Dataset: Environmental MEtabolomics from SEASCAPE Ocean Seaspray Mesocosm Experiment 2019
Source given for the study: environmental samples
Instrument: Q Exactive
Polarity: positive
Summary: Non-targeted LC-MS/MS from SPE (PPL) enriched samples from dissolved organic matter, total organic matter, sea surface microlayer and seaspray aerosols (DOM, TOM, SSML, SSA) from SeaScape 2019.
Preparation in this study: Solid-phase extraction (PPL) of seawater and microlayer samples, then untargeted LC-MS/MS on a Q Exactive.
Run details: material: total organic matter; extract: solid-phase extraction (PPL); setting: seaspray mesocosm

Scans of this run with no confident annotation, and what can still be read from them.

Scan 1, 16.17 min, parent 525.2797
171.0993:5[C7H16NaO3+] 185.1149:19[C8H18NaO3+] 233.0550:4[C7H15NaO5P+] 247.0707:2 251.0660:5[C7H17NaO6P+] 265.0813:100[C8H19NaO6P+] 279.0966:3 395.1807:23[C15H33NaO8P+]
Result: Ion C22H47NaO10P+, likely [M+Na]+ of C22H47O10P; structure open. (p = 0.81).
Structure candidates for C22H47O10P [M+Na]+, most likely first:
0.19 CCCCOCCOCCOP(=O)(OCCOCCOCCC)OCCOCCOCCC (in silico)
0.81 not listed

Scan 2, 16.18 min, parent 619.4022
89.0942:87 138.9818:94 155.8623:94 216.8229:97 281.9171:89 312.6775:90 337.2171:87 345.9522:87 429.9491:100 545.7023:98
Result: Composition C30H60NaO11+; not identified further. This ion alone may not settle the call.

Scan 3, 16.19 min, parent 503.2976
73.0646:100[C4H9O+] 89.0595:48[C4H9O2+] 98.9839:11[H4O4P+] 101.0959:8[C6H13O+] 107.0698:4 124.9996:4 131.1066:24[C7H15O2+] 145.1223:19[C8H17O2+] 187.0366:14[C4H12O6P+] 243.0993:20[C8H20O6P+]
Result: Tentative composition C22H48O10P+. Class: Organic phosphoric acids and derivatives. (p = 0.81)

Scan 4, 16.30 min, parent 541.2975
255.1203:35[C11H20NaO5+] 309.1672:52[C15H26NaO5+] 310.1696:10 455.2245:100[C21H36NaO9+ loss of C5H10O] 456.2279:24
Result: Ion C26H46NaO10+, likely [M+Na]+ of C26H46O10; structure open. This ion alone may not settle the call. (p = 0.84)

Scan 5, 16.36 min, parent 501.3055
69.0696:14[C5H9+] 101.0594:28[C5H9O2+] 111.0439:30[C6H7O2+] 129.0545:100[C6H9O3+] 147.0651:81[C6H11O4+] 179.1069:8[C11H15O2+] 183.1013:11[C10H15O3+] 201.1119:32[C10H17O4+] 215.1275:17[C11H19O4+] 501.3010:9[C26H45O9+ precursor]
Result: Tentative composition C26H45O9+. (p = 0.70)

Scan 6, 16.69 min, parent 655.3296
129.0546:25[C6H9O3+] 147.0648:25[C6H11O4+] 369.1522:100[C16H26NaO8+] 383.1685:25 437.2140:63[C21H34NaO8+] 441.2096:51[C20H34NaO9+] 455.2251:47[C21H36NaO9+] 509.2726:41[C25H42NaO9+] 527.2988:22 583.2947:69
Result: Ion C31H52NaO13+, likely [M+Na]+ of C31H52O13; structure open. A better scan would help confirm this. (p = 0.86)

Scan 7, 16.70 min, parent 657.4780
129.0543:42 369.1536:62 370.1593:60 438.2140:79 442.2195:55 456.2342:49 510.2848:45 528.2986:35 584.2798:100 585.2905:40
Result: Composition C33H69O12+; not identified further. A better scan would help confirm this.

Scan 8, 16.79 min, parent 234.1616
83.0852:37[C6H11+] 97.1009:33[C7H13+] 100.0754:20[C5H10NO+] 107.0853:15[C8H11+] 111.0802:15[C7H11O+] 114.0911:19[C6H12NO+] 163.1480:44 181.1586:22 198.1850:28[C12H24NO+ loss of HCl] 234.1617:100[C12H25ClNO+ precursor]
Result: Tentative composition C12H25ClNO+. (p = 0.79)

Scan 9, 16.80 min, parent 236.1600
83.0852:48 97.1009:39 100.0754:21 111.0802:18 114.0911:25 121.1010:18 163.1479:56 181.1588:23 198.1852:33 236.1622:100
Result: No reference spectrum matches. Formula: undetermined. Fragments with one fitting formula: 163.1479 C12H19+, 114.0911 C6H12NO+, 111.0802 C7H11O+, 100.0754 C5H10NO+, 97.1009 C7H13+, 83.0852 C6H11+.

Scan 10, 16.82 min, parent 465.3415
57.0333:100[C3H5O+] 59.0489:41[C3H7O+] 69.0699:7[C5H9+] 81.0696:19[C6H9+] 97.0645:17[C6H9O+] 99.0802:27[C6H11O+] 115.0751:48[C6H11O2+] 117.0915:8[C6H13O2+] 121.1015:7[C9H13+] 157.1221:30[C9H17O2+]
Result: Ion C24H49O8+, likely [M+H]+ of C24H48O8; structure open. Class: Organooxygen compounds. (p = 0.87).
Structure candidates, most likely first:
0.16 C=CCOCC(C)OCC(C)OCC(C)OCC(C)OCC(C)OCC(C)OCC(C)O as [M+H]+ (in silico)
0.10 PPG (8), CC(O)COC(C)COC(C)COC(C)COC(C)COC(C)COC(C)COC(C)CO as [M+H-H2O]+
0.74 not listed

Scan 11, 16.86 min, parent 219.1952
55.0540:14[C4H7+] 57.0696:26[C4H9+] 83.0853:16[C6H11+] 89.0594:100 101.0957:29[C6H13O+] 107.0700:22[C4H11O3+] 158.0964:35 171.1039:28 172.1118:21 187.0865:23
Result: Tentative composition C12H27O3+. (p = 0.77)

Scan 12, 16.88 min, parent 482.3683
57.0332:100[C3H5O+] 59.0489:37[C3H7O+] 81.0699:20[C6H9+] 99.0802:44[C6H11O+] 115.0751:51[C6H11O2+] 117.0909:21[C6H13O2+] 126.0224:12 157.1220:65[C9H17O2+] 383.1673:20 464.2929:15
Result: Ion C24H52NO8+, likely [M+NH4]+ of C24H48O8; structure open. Class: Organooxygen compounds. (p = 0.85).
Structure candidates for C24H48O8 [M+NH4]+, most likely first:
0.22 C=CCOCC(C)OCC(C)OCC(C)OCC(C)OCC(C)OCC(C)OCC(C)O (in silico)
0.78 not listed

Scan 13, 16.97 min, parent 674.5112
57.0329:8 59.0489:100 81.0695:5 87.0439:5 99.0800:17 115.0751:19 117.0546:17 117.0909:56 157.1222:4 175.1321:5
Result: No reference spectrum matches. Ranked ion formulas (unconfirmed): C37H73NO7P+ (score 0.79, explains 85%). Top candidate: [M+H]+ of C37H72NO7P. Under C37H73NO7P+: main product ions: 175.1321 C9H19O3+, 157.1222 C9H17O2+, 117.0909 C6H13O2+, 117.0546 C5H9O3+, 115.0751 C6H11O2+, 99.0800 C6H11O+, 87.0439 C4H7O2+, 81.0695 C6H9+, 59.0489 C3H7O+, 57.0329 C3H5O+.

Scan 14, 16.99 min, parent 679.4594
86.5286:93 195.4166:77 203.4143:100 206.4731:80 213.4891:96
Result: Composition C33H68NaO12+; not identified further. This ion alone may not settle the call.

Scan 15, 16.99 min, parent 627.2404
149.0238:11[C8H5O3+] 217.0871:6 305.1011:6[C16H17O6+] 335.2043:5 351.1852:5 511.0953:7 511.1577:100[C25H28NaO10+] 561.8173:5 568.1204:4 612.6702:4
Result: Ion C31H40NaO12+, likely [M+Na]+ of C31H40O12; structure open. A better scan would help confirm this. (p = 0.88)
